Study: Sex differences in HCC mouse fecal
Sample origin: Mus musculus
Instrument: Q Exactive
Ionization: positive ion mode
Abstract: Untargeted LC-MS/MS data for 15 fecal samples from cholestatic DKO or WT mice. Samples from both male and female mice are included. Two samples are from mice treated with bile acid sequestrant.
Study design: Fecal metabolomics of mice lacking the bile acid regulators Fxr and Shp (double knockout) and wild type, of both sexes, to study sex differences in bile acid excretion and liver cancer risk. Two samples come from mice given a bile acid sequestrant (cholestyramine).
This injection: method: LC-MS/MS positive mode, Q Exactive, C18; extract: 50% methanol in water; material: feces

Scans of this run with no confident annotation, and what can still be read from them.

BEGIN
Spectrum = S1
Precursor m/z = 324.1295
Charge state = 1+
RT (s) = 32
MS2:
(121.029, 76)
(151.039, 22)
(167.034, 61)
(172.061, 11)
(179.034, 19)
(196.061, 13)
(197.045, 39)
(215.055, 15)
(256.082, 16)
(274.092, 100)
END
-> Tentatively COC1(C(=O)O)CC(O)C(NC(C)=O)C(C(O)C(O)CO)O1 or a related isomer (C12H21NO9, [M+H]+). Likely class: Organooxygen compounds.
Peaks:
- 274.092: C11H16NO7+ (CH6O2 lost)
- 256.082: C11H14NO6+ (CH8O3 lost)
- 215.055: C9H11O6+
- 197.045: C9H9O5+
- 196.061: C9H10NO4+
- 179.034: C9H7O4+
- 172.061: C7H10NO4+
- 167.034: C8H7O4+
- 151.039: C8H7O3+
- 121.029: C7H5O2+
Candidates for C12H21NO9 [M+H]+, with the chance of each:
- COC1(C(=O)O)CC(O)C(NC(C)=O)C(C(O)C(O)CO)O1 39%
- COC(CO)C(O)C1OC(O)(C(=O)O)CC(O)C1NC(C)=O 9%
- COCC(O)C(O)C1OC(O)(C(=O)O)CC(O)C1NC(C)=O 4%
- other 48%

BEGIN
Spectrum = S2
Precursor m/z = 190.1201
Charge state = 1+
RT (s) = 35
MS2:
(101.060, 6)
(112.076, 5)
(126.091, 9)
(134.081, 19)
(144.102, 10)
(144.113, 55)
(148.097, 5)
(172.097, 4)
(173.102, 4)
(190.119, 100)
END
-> Small ions: 148.097 C6H14NO3+, 144.113 C6H14N3O+, 144.102 C7H14NO2+, 134.081 C5H12NO3+, 126.091 C7H12NO+, 112.076 C6H10NO+, 101.060 C5H9O2+. No confident formula. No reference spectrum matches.

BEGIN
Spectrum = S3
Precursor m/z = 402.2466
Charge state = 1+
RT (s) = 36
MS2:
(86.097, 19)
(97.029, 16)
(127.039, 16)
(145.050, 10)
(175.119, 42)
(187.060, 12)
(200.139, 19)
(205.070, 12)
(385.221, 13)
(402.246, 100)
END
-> Best ion formula, uncertain: C16H32N7O5+. Likely class: Polypeptides.
Peaks:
- 402.246: precursor
- 385.221: C16H29N6O5+ (NH3 lost)
- 200.139: C9H18N3O2+
- 187.060: C8H11O5+
- 175.119: C6H15N4O2+
- 145.050: C6H9O4+
- 127.039: C6H7O3+
- 97.029: C5H5O2+
- 86.097: C5H12N+
Candidates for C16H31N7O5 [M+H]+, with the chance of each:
- Asn-Leu-Arg, CC(C)CC(NC(=O)C(N)CC(N)=O)C(=O)NC(CCCN=C(N)N)C(=O)O 16%
- asparagylisoleucylarginine, CCC(C)C(NC(=O)C(N)CC(N)=O)C(=O)NC(CCCN=C(N)N)C(=O)O 11%
- leucylasparagylarginine, CC(C)CC(N)C(=O)NC(CC(N)=O)C(=O)NC(CCCN=C(N)N)C(=O)O 7%
- glutaminylvalylarginine, CC(C)C(NC(=O)C(N)CCC(N)=O)C(=O)NC(CCCN=C(N)N)C(=O)O 4%
- valylglutaminylarginine, CC(C)C(N)C(=O)NC(CCC(N)=O)C(=O)NC(CCCN=C(N)N)C(=O)O 3%
- other 59%
